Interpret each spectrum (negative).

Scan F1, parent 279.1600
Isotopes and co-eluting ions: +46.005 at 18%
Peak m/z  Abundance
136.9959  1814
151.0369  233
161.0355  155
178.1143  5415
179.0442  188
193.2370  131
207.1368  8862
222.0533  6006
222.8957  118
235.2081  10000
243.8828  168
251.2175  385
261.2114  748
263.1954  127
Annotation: Tentative composition C16H23O4-. Much of the strong signal is not assigned to this ion. Eluted at 4602 s. Energy setting: 35.

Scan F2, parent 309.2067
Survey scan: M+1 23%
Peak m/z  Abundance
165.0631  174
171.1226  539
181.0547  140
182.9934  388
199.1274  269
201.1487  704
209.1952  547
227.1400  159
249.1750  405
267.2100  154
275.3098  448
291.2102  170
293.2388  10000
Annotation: Tentative composition C18H29O4-. Much of the strong signal is not assigned to this ion. Eluted at 4605 s. Energy setting: 35.

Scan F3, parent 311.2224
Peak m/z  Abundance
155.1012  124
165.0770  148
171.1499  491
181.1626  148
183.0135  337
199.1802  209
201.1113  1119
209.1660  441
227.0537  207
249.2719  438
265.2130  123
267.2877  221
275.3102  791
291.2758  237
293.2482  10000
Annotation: Tentative composition C18H31O4-. Much of the strong signal is not assigned to this ion. Eluted at 4607 s. Energy setting: 35.

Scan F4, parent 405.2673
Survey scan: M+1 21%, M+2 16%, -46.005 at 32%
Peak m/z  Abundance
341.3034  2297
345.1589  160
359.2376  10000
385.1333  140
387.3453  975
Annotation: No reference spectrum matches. Formula candidates: C24H38ClN2O- 0.11. Eluted at 4615 s. Energy setting: 35.

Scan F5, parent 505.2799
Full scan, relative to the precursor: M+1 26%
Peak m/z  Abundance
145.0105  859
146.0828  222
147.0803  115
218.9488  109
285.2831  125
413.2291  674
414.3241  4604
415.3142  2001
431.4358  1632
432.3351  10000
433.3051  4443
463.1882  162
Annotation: Ion formula C28H41O8-; adduct and structure open. This scan alone may not settle the call. Much of the strong signal is not assigned to this ion. Eluted at 4618 s. Energy setting: 35.

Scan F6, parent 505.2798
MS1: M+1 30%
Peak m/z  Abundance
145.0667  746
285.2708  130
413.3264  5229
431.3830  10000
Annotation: Ion formula C28H41O8-; adduct and structure open. This scan alone may not settle the call. Much of the strong signal is not assigned to this ion. Eluted at 4619 s. Energy setting: 35.

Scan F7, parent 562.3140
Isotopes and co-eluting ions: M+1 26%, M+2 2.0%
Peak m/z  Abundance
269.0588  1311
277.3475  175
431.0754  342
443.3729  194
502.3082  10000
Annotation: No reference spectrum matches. Formula candidates: C27H49NO9P- 0.67. The first would be C27H50NO9P as [M-H]-. Eluted at 4620 s. Energy setting: 35.

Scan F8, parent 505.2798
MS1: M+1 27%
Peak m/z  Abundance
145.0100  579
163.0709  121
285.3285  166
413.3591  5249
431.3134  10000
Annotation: Ion formula C28H41O8-; adduct and structure open. This scan alone may not settle the call. Much of the strong signal is not assigned to this ion. Eluted at 4622 s. Energy setting: 35.

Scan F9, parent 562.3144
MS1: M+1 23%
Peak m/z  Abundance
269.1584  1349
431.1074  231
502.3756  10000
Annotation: Tentative composition C27H49NO9P-. Another ion of the same compound would help confirm this. Much of the strong signal is not assigned to this ion. Eluted at 4622 s. Energy setting: 35.

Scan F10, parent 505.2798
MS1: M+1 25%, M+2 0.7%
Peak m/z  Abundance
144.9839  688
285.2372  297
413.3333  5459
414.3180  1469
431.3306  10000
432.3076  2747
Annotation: Ion formula C28H41O8-; adduct and structure open. This scan alone may not settle the call. Much of the strong signal is not assigned to this ion. Eluted at 4624 s. Energy setting: 35.

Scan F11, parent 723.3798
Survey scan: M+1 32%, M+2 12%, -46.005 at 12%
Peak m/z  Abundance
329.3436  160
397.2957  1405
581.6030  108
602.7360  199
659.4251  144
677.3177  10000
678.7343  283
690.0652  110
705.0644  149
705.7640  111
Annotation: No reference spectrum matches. Formula candidates: C47H51N2O5- 0.36. Eluted at 4630 s. Energy setting: 35.

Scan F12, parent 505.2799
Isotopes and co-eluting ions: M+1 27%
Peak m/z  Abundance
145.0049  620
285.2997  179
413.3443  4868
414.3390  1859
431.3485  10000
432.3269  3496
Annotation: Ion formula C28H41O8-; adduct and structure open. This scan alone may not settle the call. Much of the strong signal is not assigned to this ion. Eluted at 4630 s. Energy setting: 35.

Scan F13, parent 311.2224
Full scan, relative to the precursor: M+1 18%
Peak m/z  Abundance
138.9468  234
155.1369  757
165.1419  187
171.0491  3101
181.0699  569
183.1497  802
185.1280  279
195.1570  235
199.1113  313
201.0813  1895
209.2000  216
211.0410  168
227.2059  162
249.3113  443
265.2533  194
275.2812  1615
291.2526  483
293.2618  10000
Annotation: Tentative composition C18H31O4-. Much of the strong signal is not assigned to this ion. Eluted at 4631 s. Energy setting: 35.

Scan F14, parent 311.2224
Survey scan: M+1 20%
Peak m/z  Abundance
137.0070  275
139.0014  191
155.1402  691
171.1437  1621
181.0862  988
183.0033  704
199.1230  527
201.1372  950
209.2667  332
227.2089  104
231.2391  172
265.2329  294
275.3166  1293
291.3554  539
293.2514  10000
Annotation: Tentative composition C18H31O4-. This scan alone may not settle the call. Much of the strong signal is not assigned to this ion. Eluted at 4635 s. Energy setting: 35.

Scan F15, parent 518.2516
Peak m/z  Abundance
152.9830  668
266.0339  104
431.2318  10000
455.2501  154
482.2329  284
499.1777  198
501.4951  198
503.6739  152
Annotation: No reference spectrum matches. Formula candidates: C24H41NO9P- 0.81. The first would be C24H42NO9P as [M-H]-. The spectrum may be mixed. Eluted at 4636 s. Energy setting: 35.

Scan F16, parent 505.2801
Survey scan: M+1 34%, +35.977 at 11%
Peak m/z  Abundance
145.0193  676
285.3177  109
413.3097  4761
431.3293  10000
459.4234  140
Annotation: Ion formula C28H41O8-; adduct and structure open. This scan alone may not settle the call. Much of the strong signal is not assigned to this ion. Eluted at 4643 s. Energy setting: 35.

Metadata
Listed for the study as a whole: Petroselinum crispum, blank sample
MS platform: LTQ-FT (Thermo Fisher Scientific)
Sample metadata: tissue: shoot; treatment: cultivation shelf grown; organism: Petroselinum crispum
Title: LC-MS analysis of parsley
Repository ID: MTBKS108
